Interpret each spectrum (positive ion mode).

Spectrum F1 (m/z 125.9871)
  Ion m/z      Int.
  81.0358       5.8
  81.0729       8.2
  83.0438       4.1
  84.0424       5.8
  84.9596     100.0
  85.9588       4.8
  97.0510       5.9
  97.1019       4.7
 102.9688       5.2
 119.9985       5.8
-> Probably not a sample metabolite as such: calcium adduct ion, CaC3H4NO2+. Estimated probability 0.65. Observed at 1.5 min.

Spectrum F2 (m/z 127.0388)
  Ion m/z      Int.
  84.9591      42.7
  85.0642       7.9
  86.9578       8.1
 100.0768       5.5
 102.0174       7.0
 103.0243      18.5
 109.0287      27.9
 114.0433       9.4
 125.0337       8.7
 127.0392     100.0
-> Best ion formula, uncertain: C6H7O3+. Observed at 1.6 min.

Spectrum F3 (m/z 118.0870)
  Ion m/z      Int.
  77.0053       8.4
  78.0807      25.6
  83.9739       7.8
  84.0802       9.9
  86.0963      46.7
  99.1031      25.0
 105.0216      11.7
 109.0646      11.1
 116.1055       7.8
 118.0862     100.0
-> Best ion formula, uncertain: C5H12NO2+. This ion alone may not settle the call. Observed at 1.8 min.

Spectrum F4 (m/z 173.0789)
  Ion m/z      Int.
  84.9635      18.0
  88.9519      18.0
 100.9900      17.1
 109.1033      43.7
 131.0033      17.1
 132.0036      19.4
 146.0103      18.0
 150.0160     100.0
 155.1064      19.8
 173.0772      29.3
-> Not annotated. Observed at 1.9 min.

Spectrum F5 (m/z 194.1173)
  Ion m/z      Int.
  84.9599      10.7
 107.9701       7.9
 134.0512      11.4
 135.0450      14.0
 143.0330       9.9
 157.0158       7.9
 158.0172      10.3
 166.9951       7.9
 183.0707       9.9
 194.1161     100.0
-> Best ion formula, uncertain: C11H16NO2+. The call may need more than this one scan. Observed at 2.0 min.

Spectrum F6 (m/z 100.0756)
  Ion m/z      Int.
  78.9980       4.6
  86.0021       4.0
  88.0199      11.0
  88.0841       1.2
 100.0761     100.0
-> Best ion formula, uncertain: C5H10NO+. Observed at 2.0 min.

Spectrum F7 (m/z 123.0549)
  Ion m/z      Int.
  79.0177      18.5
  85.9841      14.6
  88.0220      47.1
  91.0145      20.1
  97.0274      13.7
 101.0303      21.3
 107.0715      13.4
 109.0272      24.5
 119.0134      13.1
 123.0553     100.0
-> Best ion formula, uncertain: C6H7N2O+. This scan alone may not settle the call. Observed at 2.0 min.

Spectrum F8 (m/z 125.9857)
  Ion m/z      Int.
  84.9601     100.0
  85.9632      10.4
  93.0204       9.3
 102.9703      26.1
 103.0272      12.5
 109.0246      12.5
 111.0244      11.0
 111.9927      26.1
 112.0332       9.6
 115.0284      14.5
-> Probably not a sample metabolite as such: calcium adduct ion, CaC3H4NO2+. Estimated probability 0.85. Observed at 2.0 min.

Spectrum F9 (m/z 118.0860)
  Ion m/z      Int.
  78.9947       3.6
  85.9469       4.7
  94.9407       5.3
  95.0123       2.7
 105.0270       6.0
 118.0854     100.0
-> Best ion formula, uncertain: C5H12NO2+. Observed at 2.3 min.

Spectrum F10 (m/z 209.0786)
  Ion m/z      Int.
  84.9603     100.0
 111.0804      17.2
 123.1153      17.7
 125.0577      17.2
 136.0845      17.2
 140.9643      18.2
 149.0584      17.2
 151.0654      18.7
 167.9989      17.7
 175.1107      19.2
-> Losses from the precursor: C2H4O2 to 149.0584. Low-mass fragments fit 111.0804 C7H11O+. Observed at 2.6 min.

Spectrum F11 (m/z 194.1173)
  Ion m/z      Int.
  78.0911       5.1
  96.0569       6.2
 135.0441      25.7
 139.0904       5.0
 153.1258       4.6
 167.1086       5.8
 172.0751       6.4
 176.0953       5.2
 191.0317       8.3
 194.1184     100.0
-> Ion C11H16NO2+, likely [M+H]+ of C11H15NO2; structure open. Observed at 2.6 min.

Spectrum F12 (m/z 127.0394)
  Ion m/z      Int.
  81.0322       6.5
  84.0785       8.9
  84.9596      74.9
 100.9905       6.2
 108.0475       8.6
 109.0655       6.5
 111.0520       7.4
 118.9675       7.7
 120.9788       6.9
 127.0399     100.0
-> Best ion formula, uncertain: C6H7O3+. This scan alone may not settle the call. Observed at 2.6 min.

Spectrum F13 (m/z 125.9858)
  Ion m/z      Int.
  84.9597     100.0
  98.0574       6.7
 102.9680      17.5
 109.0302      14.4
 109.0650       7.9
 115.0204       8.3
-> Probably not a sample metabolite as such: calcium adduct ion, CaC3H4NO2+. Estimated probability 0.65. Observed at 2.7 min.

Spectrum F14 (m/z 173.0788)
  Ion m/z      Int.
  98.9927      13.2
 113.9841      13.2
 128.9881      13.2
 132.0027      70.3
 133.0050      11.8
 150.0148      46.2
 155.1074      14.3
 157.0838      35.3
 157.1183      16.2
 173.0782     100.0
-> Unassigned. Observed at 3.1 min.

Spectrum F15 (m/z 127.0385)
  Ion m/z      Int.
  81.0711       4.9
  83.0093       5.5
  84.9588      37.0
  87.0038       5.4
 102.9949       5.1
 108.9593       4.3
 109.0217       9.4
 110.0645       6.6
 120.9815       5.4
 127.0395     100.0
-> Best ion formula, uncertain: C6H7O3+. This scan alone may not settle the call. Observed at 3.3 min.

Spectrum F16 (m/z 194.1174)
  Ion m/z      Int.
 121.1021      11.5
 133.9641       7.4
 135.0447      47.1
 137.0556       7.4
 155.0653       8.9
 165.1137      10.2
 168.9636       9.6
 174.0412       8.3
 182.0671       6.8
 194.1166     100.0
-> Ion C11H16NO2+, likely [M+H]+ of C11H15NO2; structure open. Observed at 3.3 min.

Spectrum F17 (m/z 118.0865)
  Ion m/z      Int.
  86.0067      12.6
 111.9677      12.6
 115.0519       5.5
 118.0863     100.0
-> Best ion formula, uncertain: C5H12NO2+. Observed at 3.4 min.

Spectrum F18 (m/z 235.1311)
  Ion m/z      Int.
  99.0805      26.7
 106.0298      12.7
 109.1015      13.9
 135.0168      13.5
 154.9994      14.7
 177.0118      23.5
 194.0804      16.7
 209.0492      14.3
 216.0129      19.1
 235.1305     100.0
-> Low-mass fragments fit 109.1015 C8H13+, 99.0805 C6H11O+. Observed at 3.4 min.

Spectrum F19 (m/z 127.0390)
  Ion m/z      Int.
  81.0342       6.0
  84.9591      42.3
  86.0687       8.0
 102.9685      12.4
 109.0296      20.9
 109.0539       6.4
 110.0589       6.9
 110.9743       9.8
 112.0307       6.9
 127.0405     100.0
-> Losses from the precursor: CH2O2 to 81.0342. Low-mass fragments fit 81.0342 C5H5O+. Observed at 3.7 min.

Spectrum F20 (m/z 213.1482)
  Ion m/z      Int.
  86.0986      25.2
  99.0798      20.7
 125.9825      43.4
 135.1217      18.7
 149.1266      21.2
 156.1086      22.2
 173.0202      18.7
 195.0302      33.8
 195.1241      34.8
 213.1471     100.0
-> Best ion formula, uncertain: C12H21O3+. The call may need more than this one scan. Much of the strong signal is not assigned to this ion. Observed at 3.8 min.

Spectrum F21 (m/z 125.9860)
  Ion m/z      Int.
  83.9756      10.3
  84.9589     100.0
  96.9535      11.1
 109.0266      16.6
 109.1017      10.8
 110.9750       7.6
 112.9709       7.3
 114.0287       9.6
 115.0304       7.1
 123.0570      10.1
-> Reads as inorganic or metal-containing ion. This scan alone may not settle the call. Estimated probability 0.78. Observed at 3.9 min.

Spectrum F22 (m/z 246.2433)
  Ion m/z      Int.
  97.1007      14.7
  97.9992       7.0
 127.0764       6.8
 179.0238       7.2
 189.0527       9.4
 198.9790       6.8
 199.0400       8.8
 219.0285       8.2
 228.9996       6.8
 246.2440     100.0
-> Best ion formula, uncertain: C14H32NO2+. Observed at 4.2 min.

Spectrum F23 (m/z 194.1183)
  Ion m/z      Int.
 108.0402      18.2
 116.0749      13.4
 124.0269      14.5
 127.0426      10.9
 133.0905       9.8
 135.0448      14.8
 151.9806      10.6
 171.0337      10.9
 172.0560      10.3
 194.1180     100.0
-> Best ion formula, uncertain: C11H16NO2+. This scan alone may not settle the call. Observed at 4.2 min.

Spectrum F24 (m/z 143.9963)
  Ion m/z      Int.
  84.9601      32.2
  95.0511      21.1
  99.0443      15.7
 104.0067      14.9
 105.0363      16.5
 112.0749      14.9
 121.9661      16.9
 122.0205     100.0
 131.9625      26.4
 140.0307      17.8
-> No confident match or formula. Observed at 4.3 min.

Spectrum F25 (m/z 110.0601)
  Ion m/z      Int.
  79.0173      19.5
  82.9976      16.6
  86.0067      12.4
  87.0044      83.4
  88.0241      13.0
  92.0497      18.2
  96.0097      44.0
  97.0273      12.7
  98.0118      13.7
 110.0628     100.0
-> Losses from the precursor: H2O to 92.0497, CH5N to 79.0173. Low-mass fragments fit 92.0497 C6H6N+, 79.0173 C5H3O+. Observed at 4.4 min.

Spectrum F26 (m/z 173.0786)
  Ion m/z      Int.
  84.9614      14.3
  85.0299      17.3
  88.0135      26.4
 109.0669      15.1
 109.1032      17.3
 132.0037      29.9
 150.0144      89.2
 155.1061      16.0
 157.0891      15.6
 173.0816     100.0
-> No confident match or formula. Observed at 4.4 min.

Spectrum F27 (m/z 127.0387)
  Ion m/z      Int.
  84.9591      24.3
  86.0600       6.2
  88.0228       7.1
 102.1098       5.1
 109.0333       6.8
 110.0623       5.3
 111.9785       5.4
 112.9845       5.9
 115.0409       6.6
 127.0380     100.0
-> Best ion formula, uncertain: C6H7O3+. This scan alone may not settle the call. Observed at 4.5 min.

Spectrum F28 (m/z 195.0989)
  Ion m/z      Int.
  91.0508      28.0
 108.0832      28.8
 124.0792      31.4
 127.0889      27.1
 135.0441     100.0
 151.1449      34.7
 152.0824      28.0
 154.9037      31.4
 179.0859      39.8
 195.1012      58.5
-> Not annotated. Observed at 4.5 min.

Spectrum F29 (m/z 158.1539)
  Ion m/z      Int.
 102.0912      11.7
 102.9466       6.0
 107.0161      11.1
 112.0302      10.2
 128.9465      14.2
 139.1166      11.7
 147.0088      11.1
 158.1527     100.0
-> Best ion formula, uncertain: C9H20NO+. This scan alone may not settle the call. Observed at 4.5 min.

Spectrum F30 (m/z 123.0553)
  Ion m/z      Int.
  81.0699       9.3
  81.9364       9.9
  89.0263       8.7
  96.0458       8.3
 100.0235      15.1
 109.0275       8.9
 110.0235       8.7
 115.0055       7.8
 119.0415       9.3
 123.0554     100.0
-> Best ion formula, uncertain: C6H7N2O+. Observed at 4.5 min.

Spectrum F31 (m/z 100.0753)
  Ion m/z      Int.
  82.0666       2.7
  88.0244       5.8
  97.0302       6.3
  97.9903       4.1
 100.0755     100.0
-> Best ion formula, uncertain: C5H10NO+. Possibly formed in the source. Observed at 4.5 min.

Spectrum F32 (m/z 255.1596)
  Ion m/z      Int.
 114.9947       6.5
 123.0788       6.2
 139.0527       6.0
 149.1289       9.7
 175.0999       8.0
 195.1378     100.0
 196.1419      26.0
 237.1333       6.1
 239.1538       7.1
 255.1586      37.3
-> Best ion formula, uncertain: C14H23O4+. Estimated probability 0.54. Observed at 4.8 min.
Assigned peaks: 195.1378: C12H19O2+ loss of C2H4O2 | 255.1586: C14H23O4+ (precursor)
Ranked candidates for C14H22O4 [M+H]+: 0.07 methyl 2,3,5-triethyl-4,6-dioxocyclohexane-1-carboxylate, CCC1C(=O)C(CC)C(CC)C(C(=O)OC)C1=O | 0.06 (6-heptyl-5-oxo-2H-pyran-2-yl) acetate, CCCCCCCC1OC(OC(C)=O)C=CC1=O | 0.03 CCC1(C(C)C)OC(=O)C(=C(C)OC(C)=O)C1C | 0.84 not listed

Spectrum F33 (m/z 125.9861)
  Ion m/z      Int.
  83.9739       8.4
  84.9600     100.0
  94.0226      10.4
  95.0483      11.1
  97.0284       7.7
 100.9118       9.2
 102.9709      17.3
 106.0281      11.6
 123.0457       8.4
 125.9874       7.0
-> Reads as inorganic or metal-containing ion. This scan alone may not settle the call. Estimated probability 0.73. Observed at 5.0 min.

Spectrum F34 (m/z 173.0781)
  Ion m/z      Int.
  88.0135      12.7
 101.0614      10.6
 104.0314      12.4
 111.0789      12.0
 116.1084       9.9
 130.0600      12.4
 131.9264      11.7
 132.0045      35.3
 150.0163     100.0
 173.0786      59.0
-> Best ion formula, uncertain: C6H14NaO4+. The call may need more than this one scan. Much of the strong signal is not assigned to this ion. Observed at 5.1 min.

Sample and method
Instrument: maXis 4G
Study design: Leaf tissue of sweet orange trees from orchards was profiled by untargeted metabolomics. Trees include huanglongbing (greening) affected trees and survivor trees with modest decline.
This injection: method: maXis 4G LC-MS; run type: blank
Study: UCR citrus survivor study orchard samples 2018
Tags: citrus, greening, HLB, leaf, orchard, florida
